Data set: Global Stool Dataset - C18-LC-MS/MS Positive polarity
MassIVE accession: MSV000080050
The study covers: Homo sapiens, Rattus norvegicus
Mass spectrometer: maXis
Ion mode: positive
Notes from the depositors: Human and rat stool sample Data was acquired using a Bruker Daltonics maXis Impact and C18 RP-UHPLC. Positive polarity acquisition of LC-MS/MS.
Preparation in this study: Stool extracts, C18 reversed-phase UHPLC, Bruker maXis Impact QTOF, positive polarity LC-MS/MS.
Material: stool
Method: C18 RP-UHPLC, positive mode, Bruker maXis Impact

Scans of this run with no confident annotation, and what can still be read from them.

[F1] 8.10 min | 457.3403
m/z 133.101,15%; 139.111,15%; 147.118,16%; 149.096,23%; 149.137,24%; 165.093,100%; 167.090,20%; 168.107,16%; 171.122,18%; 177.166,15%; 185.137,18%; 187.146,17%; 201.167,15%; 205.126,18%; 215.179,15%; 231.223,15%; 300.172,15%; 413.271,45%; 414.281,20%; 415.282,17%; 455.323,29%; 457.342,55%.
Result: Low-mass fragments fit 149.096 C10H13O+, 147.118 C11H15+, 133.101 C10H13+.

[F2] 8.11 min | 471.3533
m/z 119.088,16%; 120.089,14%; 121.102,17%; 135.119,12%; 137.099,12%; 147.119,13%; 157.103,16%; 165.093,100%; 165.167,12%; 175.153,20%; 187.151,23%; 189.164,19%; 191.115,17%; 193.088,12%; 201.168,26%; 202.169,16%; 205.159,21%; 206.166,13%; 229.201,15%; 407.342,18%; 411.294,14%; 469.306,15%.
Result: Tentative composition C29H47N2O3+. This scan alone may not settle the call. Much of the strong signal is not assigned to this ion.

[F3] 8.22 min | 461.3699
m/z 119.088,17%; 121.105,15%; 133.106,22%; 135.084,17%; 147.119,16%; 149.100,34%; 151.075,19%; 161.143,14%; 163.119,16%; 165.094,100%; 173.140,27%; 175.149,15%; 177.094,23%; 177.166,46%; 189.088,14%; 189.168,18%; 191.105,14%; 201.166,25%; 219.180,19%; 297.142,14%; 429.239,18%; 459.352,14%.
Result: No annotation.

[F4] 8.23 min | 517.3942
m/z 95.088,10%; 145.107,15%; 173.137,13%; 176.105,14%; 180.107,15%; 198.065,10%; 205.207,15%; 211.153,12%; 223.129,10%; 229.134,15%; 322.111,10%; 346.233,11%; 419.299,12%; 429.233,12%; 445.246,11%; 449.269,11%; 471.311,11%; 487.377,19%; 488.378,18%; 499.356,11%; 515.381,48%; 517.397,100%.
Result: Low-mass fragments fit 145.107 C5H13N4O+.

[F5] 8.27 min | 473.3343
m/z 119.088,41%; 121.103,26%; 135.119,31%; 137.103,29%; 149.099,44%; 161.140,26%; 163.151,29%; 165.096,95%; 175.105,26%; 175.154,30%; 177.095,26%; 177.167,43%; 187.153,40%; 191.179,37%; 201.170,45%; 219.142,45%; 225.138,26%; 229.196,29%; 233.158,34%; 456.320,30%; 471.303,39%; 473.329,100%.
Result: Low-mass fragments fit 161.140 C6H17N4O+.

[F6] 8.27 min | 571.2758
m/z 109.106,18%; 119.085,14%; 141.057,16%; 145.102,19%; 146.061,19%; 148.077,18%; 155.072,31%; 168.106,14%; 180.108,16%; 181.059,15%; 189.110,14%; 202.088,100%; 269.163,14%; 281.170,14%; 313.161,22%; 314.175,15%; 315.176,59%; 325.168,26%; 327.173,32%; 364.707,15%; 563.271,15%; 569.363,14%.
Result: Low-mass fragments fit 145.102 C11H13+, 119.085 C9H11+.

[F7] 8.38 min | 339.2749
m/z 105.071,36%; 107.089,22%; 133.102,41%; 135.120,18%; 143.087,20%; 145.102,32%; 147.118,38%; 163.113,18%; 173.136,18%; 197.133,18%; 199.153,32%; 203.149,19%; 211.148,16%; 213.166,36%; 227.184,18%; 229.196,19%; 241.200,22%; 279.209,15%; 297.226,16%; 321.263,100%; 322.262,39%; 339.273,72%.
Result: Mass differences fit H2O to 321.263, C3H6 to 297.226. Low-mass fragments fit 145.102 C11H13+, 133.102 C10H13+, 105.071 C8H9+.

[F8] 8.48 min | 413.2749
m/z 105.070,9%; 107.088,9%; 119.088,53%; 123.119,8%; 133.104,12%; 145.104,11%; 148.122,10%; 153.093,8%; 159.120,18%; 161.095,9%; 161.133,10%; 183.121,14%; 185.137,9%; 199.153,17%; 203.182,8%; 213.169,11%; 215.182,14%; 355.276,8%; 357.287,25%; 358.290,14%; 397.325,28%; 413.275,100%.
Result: Low-mass fragments fit 161.133 C12H17+, 105.070 C8H9+.

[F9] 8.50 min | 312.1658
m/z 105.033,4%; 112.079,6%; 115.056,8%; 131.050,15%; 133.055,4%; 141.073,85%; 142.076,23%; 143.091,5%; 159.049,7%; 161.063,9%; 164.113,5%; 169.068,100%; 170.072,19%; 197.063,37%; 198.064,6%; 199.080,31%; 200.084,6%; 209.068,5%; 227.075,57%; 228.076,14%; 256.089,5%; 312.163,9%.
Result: Tentative composition C16H26NO3S+.
Fragment ions: 105.033 C7H5O+; 115.056 C6H11S+; 131.050 C9H7O+; 141.073 C8H13S+; 161.063 C7H13O2S+; 169.068 C9H13OS+; 197.063 C10H13O2S+; 312.163 precursor

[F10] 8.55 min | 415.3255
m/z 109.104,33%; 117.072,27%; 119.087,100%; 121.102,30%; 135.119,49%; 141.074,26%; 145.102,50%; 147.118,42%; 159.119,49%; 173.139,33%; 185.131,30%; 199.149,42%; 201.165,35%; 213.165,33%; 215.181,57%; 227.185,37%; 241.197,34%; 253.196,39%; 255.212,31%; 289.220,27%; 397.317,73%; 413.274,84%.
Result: Low-mass fragments fit 121.102 C9H13+.

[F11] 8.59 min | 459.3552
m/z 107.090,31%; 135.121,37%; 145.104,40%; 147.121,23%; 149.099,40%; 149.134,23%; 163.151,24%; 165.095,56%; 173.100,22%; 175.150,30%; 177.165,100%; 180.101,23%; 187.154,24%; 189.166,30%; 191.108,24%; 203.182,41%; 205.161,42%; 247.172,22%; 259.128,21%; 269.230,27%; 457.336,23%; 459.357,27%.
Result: Unknown.

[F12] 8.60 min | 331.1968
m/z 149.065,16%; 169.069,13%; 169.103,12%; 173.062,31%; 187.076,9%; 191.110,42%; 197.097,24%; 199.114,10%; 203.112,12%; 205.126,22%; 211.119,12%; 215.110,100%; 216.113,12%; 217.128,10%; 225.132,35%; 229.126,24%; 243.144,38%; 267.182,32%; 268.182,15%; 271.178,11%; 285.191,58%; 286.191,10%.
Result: Mass differences fit CH2O2 to 285.191, CH2O2 + H2O to 267.182.

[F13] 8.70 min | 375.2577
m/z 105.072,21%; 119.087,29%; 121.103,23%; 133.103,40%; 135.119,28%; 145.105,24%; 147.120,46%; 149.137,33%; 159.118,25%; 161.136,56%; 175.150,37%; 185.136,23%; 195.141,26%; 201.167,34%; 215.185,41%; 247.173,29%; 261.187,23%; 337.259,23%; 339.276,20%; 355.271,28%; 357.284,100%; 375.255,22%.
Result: No annotation.

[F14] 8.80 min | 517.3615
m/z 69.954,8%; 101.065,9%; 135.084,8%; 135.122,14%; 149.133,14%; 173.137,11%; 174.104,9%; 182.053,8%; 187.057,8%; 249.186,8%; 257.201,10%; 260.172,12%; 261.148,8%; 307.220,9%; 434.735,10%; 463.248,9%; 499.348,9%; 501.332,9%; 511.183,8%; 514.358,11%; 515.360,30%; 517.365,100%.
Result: Mass differences fit H2O to 499.348. Low-mass fragments fit 149.133 C11H17+.

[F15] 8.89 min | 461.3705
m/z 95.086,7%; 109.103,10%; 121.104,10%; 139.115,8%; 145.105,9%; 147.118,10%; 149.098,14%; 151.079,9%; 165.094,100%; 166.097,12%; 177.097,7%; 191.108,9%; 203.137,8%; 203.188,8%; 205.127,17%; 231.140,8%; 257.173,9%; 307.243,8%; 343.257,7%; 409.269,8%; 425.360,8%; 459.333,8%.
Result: Low-mass fragments fit 95.086 C7H11+.

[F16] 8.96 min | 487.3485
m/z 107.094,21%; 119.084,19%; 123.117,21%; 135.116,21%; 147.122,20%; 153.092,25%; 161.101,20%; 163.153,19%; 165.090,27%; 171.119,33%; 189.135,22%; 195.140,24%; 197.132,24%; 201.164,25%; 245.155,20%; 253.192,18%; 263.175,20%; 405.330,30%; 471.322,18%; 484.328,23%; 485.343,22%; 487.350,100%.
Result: Tentative composition C29H47N2O4+. This scan alone may not settle the call.

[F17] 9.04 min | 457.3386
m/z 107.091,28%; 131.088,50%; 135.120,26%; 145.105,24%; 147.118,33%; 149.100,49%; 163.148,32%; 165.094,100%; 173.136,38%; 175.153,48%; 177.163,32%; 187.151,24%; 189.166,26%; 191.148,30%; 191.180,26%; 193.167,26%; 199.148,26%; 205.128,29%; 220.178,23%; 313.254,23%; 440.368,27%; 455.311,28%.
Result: Low-mass fragments fit 163.148 C12H19+.

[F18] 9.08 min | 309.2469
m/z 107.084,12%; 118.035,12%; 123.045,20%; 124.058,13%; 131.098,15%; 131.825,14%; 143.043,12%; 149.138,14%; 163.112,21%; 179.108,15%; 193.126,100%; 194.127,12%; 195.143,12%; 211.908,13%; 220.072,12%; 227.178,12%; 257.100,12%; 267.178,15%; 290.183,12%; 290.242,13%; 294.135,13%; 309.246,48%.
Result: Not annotated.

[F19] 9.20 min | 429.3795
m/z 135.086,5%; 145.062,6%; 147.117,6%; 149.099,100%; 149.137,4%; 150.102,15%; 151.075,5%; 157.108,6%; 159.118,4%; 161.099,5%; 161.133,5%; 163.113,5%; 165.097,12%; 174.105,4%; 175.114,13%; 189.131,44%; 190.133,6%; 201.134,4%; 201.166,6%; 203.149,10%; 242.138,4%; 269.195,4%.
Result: Low-mass fragments fit 163.113 C11H15O+, 147.117 C11H15+.

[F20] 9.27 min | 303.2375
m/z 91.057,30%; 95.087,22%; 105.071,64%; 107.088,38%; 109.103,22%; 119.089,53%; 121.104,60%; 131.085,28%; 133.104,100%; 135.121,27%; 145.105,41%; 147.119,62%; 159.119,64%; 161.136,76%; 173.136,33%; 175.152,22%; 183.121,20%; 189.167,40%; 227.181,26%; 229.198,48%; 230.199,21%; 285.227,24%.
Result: Mass differences fit H2O to 285.227. Low-mass fragments fit 95.087 C7H11+.

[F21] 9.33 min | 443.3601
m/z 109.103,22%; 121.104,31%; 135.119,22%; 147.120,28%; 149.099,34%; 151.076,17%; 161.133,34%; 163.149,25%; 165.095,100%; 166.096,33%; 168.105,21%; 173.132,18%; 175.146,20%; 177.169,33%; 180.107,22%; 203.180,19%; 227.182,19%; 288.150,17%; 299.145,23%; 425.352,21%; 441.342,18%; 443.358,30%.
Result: Low-mass fragments fit 173.132 C13H17+, 163.149 C12H19+, 161.133 C12H17+.

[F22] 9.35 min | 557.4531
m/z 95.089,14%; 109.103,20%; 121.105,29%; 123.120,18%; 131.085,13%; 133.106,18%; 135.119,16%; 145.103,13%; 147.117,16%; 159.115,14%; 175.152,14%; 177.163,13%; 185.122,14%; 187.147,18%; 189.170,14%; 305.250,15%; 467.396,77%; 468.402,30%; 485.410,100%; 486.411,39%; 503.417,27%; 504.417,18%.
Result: Tentative composition C36H61O4+. This scan alone may not settle the call. Much of the strong signal is not assigned to this ion.
